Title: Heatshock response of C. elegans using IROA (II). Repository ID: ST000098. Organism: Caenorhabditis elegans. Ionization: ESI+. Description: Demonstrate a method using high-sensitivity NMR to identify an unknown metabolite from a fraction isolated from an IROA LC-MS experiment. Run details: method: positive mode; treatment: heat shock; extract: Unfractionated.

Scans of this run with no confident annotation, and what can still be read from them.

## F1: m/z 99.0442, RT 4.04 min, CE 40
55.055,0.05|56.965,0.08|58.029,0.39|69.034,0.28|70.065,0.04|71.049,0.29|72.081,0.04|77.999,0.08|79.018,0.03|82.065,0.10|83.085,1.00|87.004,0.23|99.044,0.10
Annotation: Ion formula probably C5H7O2+. This spectrum alone may not be enough to confirm it. Some main peaks are unassigned, so the spectrum may be mixed. The spectrum may be mixed.

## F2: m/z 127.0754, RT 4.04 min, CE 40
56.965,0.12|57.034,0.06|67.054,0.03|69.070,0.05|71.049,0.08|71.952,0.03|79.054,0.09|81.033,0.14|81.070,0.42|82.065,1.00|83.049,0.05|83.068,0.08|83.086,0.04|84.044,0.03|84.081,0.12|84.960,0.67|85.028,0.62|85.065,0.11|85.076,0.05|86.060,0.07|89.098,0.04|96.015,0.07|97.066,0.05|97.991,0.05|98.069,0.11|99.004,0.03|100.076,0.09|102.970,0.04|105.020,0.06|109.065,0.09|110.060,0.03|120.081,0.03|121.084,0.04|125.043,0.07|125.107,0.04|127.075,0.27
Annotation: Neutral losses: C2H2O to 85.065, C3H6 to 85.028, CH2O2 to 81.070, C2H6O to 81.033. Low-mass fragments fit 109.065 C7H9O+, 86.060 C4H8NO+, 85.065 C5H9O+, 85.028 C4H5O2+, 82.065 C5H8N+, 81.070 C6H9+, 81.033 C5H5O+, 79.054 C6H7+, 71.049 C4H7O+, 57.034 C3H5O+.

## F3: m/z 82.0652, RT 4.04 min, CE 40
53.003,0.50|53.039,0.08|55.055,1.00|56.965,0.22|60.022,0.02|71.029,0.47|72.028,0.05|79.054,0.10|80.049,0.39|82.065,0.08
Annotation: Composition C5H8N+; not identified further. May be an in-source fragment. The spectrum may be mixed.

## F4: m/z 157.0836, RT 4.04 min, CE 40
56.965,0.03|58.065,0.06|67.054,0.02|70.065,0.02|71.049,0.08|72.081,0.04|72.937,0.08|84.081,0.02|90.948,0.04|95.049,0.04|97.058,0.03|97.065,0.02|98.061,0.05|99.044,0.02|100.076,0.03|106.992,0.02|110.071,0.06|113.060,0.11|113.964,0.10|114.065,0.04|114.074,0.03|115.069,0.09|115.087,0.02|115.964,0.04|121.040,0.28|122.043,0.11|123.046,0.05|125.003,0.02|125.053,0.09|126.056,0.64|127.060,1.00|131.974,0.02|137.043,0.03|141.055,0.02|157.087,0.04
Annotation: Composition C6H14NaO3+; not identified further. Another ion of the same compound would help confirm this. Some main peaks are unassigned, so the spectrum may be mixed.

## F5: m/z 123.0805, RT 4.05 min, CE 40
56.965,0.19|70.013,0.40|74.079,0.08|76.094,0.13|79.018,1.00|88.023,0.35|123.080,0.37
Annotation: C8H11O+; most likely C8H10O as [M+H]+. No structure assigned. The spectrum may be mixed.

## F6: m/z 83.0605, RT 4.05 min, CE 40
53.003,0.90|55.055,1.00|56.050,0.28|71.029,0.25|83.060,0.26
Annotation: C4H7N2+; most likely C4H6N2 as [M+H]+. No structure assigned.

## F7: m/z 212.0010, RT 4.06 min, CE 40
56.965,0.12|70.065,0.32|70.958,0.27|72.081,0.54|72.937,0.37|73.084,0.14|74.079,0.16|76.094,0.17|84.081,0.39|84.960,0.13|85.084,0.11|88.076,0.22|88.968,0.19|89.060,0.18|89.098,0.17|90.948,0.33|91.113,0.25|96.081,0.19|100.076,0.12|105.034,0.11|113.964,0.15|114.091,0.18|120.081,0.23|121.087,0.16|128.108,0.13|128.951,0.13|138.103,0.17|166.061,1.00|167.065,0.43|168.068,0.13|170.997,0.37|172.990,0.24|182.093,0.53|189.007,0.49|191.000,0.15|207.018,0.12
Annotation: No annotation. The spectrum may be mixed.

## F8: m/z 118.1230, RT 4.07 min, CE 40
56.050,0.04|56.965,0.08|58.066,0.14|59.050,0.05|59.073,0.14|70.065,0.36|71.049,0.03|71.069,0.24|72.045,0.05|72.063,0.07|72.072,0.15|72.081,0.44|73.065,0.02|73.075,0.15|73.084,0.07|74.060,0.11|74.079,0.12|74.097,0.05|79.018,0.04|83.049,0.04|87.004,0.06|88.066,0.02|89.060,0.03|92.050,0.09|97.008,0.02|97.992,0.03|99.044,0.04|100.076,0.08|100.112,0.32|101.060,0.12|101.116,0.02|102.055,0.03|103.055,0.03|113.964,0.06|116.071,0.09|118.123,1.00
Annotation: Likely N,N-Diethylethanolamine, CCN(CC)CCO or a close isomer (C6H15NO, [M+H]+). Class: Organonitrogen compounds. The spectrum may be mixed.
Assigned peaks: m/z 56.050 C3H6N+ | m/z 58.066 C3H8N+ | m/z 59.050 C3H7O+ | m/z 70.065 C4H8N+ | m/z 72.081 C4H10N+ | m/z 74.060 C3H8NO+ | m/z 74.097 C4H12N+ | m/z 100.112 C6H14N+ | m/z 118.123 precursor
Chance of each structure for C6H15NO [M+H]+: 0.41 N,N-Diethylethanolamine, CCN(CC)CCO | 0.59 not listed

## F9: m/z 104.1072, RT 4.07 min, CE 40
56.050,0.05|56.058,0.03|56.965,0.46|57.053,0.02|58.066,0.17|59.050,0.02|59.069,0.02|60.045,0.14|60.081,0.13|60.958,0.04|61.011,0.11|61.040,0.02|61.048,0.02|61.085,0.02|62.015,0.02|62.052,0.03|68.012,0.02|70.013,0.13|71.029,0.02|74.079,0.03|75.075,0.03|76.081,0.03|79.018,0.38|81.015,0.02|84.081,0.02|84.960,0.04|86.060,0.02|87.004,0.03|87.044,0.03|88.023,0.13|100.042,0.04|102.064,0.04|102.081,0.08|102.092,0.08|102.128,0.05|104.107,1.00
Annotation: Neutral losses: C2H6O to 58.066. Low-mass fragments fit 102.092 C5H12NO+, 60.081 C3H10N+, 60.045 C2H6NO+, 58.066 C3H8N+.

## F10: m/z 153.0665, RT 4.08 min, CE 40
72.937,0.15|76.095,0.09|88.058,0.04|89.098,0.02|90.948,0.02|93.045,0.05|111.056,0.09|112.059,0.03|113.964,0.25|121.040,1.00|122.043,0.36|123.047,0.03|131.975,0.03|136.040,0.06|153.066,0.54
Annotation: Neutral losses: CH4O to 121.040. Low-mass fragments fit 111.056 C5H7N2O+, 93.045 C5H5N2+.

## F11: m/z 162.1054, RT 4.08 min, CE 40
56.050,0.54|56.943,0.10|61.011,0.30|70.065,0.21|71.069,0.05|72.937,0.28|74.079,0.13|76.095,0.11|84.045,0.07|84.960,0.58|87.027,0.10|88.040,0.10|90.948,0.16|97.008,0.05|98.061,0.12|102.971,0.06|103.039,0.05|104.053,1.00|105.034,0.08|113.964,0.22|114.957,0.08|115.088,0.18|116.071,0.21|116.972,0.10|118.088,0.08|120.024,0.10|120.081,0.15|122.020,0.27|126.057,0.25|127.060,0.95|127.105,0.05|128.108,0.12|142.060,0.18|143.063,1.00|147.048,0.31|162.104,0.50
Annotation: Low-mass fragments fit 70.065 C4H8N+. Commonly read as 70.065 (proline immonium), though other structures fit.

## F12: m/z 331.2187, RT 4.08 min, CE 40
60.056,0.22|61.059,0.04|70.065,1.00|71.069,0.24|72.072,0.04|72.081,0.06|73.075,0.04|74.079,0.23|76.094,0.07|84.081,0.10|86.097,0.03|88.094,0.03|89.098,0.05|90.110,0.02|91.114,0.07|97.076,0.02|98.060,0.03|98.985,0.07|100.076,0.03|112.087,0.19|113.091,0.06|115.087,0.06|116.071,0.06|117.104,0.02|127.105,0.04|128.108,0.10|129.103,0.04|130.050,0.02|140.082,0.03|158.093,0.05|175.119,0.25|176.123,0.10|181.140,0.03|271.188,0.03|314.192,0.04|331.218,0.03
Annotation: Low-mass fragments fit 116.071 C5H10NO2+, 112.087 C5H10N3+, 84.081 C5H10N+, 72.081 C4H10N+, 70.065 C4H8N+. Commonly read as 70.065 (proline immonium), though other structures fit.

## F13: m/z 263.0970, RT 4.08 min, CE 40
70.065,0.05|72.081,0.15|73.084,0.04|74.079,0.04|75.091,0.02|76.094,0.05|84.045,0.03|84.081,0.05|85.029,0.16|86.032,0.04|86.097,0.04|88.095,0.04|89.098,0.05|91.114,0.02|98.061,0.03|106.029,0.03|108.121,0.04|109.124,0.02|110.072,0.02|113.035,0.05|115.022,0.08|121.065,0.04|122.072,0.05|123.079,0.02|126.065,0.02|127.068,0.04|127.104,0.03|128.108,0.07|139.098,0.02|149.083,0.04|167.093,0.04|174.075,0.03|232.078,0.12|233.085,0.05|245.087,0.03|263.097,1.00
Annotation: Neutral losses: H2O to 245.087. Low-mass fragments fit 149.083 C7H9N4+, 139.098 C6H11N4+, 122.072 C6H8N3+, 121.065 C8H9O+, 113.035 C4H5N2O2+, 110.072 C5H8N3+, 85.029 C4H5O2+, 84.081 C5H10N+, 84.045 C4H6NO+, 70.065 C4H8N+. Commonly read as 84.081 (lysine or pipecolate immonium), 84.045 (glutamate or glutamine fragment), 70.065 (proline immonium), though other structures fit.

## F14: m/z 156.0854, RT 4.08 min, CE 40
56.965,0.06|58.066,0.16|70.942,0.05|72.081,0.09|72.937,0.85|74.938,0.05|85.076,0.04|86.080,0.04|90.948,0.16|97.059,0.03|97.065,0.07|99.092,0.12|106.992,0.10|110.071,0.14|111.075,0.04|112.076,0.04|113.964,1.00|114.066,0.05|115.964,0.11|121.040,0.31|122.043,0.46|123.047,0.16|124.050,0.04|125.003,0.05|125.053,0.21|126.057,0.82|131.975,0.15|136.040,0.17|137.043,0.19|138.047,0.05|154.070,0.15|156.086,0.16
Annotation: Low-mass fragments fit 72.081 C4H10N+, 58.066 C3H8N+.

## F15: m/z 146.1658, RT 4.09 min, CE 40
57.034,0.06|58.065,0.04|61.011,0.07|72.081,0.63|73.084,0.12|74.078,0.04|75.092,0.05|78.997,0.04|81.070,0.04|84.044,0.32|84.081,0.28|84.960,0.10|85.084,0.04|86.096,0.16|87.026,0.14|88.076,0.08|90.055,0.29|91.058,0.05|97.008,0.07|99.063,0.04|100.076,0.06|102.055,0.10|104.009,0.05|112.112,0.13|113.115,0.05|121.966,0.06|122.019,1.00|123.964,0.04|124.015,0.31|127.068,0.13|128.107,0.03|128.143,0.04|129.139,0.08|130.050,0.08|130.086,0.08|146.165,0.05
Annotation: Low-mass fragments fit 129.139 C7H17N2+, 86.096 C5H12N+, 72.081 C4H10N+. Commonly read as 86.096 (leucine or isoleucine immonium), though other structures fit. The spectrum may be mixed.

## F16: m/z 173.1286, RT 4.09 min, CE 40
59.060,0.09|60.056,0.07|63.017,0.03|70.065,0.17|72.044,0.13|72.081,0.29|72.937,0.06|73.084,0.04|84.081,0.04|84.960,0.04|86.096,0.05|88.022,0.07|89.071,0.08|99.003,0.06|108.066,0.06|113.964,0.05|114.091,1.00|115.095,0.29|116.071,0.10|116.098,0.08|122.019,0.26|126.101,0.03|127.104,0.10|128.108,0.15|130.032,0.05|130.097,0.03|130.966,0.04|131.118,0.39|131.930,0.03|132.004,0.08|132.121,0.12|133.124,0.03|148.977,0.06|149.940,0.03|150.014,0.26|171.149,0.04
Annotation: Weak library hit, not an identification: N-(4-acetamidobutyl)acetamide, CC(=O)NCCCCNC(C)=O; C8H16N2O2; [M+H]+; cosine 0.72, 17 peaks. Neutral losses: C2H2O to 131.118, CH3NO to 128.108. Low-mass fragments fit 131.118 C6H15N2O+, 116.071 C5H10NO2+, 114.091 C6H12NO+, 89.071 C3H9N2O+, 72.081 C4H10N+, 72.044 C3H6NO+, 70.065 C4H8N+. Commonly read as 70.065 (proline immonium), though other structures fit.
